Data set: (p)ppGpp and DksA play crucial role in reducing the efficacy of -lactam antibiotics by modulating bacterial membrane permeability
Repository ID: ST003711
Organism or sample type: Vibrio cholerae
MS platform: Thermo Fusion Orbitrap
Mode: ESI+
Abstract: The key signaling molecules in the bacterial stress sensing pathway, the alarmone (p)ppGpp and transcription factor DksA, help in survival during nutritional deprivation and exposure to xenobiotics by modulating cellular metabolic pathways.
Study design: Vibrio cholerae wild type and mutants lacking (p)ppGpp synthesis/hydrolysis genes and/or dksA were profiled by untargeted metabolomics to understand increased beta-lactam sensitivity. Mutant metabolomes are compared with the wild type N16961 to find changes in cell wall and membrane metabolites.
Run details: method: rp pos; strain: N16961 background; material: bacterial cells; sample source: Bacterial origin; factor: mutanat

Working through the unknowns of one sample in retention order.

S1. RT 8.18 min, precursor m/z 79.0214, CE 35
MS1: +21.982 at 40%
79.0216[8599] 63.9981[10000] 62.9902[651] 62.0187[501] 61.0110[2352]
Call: Best structure, with high confidence: Dimethyl sulfoxide, C[S+](C)[O-] (C2H6OS, [M+H]+).
Structure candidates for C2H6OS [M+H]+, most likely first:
Dimethyl sulfoxide, C[S+](C)[O-], p=0.90
other, p=0.10
Peak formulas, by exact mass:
79.0216: precursor
62.9902: CH3OS+ (loss of CH4)
61.0110: C2H5S+ (loss of H2O)

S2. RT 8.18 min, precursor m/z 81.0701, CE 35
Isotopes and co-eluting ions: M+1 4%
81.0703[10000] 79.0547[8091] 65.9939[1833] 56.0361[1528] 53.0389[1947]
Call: Ion formula probably C6H9+. Possibly formed in the source.

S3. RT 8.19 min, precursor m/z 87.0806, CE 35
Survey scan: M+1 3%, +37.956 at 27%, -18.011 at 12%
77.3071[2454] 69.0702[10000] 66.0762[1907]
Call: Ion formula C5H11O+; adduct and structure open.
Structure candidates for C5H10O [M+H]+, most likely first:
Cyclopentanol, OC1CCCC1, p=0.07
2-methyl-3-buten-2-ol, C=CC(C)(C)O, p=0.07
2-Methyltetrahydrofuran, CC1CCCO1, p=0.03
other, p=0.83
Peak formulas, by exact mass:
69.0702: C5H9+ (loss of H2O)
